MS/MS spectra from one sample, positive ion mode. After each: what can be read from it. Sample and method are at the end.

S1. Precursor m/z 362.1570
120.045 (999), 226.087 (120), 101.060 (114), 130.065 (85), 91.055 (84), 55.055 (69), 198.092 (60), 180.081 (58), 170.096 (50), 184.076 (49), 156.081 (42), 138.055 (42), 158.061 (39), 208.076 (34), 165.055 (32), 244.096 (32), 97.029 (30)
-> Small ions: 130.065 C9H8N+, 101.060 C5H9O2+, 91.055 C7H7+. Formula candidates: C17H25NNaO6+ (86% of fragment height). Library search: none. Eluted at 672 s.

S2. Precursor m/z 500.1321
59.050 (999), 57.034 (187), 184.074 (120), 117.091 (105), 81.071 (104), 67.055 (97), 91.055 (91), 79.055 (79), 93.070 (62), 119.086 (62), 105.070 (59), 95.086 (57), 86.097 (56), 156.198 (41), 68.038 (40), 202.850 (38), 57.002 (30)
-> Small ions: 119.086 C9H11+, 117.091 C6H13O2+, 105.070 C8H9+, 95.086 C7H11+, 93.070 C7H9+, 91.055 C7H7+, 86.097 C5H12N+, 81.071 C6H9+, 79.055 C6H7+, 67.055 C5H7+, 59.050 C3H7O+. Formula candidates: C28H22NO8+ (75% of fragment height). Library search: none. Eluted at 693 s.

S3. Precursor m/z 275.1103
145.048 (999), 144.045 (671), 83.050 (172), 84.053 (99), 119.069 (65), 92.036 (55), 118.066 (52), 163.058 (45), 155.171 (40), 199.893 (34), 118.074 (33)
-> Small ions: 118.066 C8H8N+, 83.050 C5H7O+. No confident formula. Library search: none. Eluted at 710 s.

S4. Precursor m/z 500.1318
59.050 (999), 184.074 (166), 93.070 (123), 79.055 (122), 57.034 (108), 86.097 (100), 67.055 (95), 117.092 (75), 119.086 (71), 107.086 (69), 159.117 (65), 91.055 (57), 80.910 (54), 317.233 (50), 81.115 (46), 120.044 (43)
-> Formula candidates: C26H23NNaO8+ (81% of fragment height); C26H21F3NO6+ (81% of fragment height); C23H27KNO9+ (81% of fragment height). If right, neutral C26H23NO8, [M+Na]+. Assuming C26H23NNaO8+: assigned ions: 159.117 C12H15+, 120.044 C7H6NO+, 119.086 C9H11+, 117.092 C6H13O2+, 107.086 C8H11+, 93.070 C7H9+, 91.055 C7H7+, 86.097 C5H12N+, 79.055 C6H7+, 67.055 C5H7+, 59.050 C3H7O+, 57.034 C3H5O+. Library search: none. Eluted at 694 s.

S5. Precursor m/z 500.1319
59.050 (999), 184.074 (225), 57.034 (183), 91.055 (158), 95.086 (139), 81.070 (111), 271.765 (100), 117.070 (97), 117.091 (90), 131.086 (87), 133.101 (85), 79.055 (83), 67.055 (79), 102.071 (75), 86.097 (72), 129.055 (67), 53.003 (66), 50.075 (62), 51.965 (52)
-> Small ions: 133.101 C10H13+, 131.086 C10H11+, 129.055 C6H9O3+, 117.091 C6H13O2+, 117.070 C9H9+, 95.086 C7H11+, 91.055 C7H7+, 81.070 C6H9+, 79.055 C6H7+, 67.055 C5H7+, 59.050 C3H7O+, 57.034 C3H5O+. Formula candidates: C26H21F3NO6+ (80% of fragment height); C26H23NNaO8+ (76% of fragment height). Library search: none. Eluted at 694 s.

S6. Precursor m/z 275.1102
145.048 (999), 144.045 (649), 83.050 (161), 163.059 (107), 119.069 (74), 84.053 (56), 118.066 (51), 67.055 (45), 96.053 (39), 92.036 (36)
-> Small ions: 118.066 C8H8N+, 83.050 C5H7O+. No confident formula. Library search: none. Eluted at 710 s.

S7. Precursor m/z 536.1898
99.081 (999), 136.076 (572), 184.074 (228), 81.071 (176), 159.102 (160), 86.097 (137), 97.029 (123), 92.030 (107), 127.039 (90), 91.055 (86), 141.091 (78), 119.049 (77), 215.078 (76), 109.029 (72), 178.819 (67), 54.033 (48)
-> Small ions: 159.102 C8H15O3+, 141.091 C8H13O2+, 136.076 C8H10NO+, 127.039 C6H7O3+, 109.029 C6H5O2+, 99.081 C6H11O+, 97.029 C5H5O2+, 91.055 C7H7+, 86.097 C5H12N+, 81.071 C6H9+. No confident formula. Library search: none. Eluted at 655 s.

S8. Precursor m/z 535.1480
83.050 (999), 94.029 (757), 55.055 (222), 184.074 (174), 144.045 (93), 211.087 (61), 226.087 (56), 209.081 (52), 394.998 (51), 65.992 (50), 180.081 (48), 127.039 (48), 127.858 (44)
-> Small ions: 94.029 C5H4NO+, 83.050 C5H7O+. No confident formula. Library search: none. Eluted at 711 s.

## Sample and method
Organism: Caenorhabditis elegans
Instrument: Q Exactive HF
Study design: Comparative metabolomics of C. elegans mutants lacking lysosome-related organelles (glo-1) or carboxylesterases (cest genes) against wild type, to find which modular ascarosides and glucosides depend on them. Worm body (endo) and spent medium (exo) extracts were analysed.
Sample metadata: material: worm body (endo-metabolome); genotype: wild type (N2); method: MS2 acquisition: prm
Title: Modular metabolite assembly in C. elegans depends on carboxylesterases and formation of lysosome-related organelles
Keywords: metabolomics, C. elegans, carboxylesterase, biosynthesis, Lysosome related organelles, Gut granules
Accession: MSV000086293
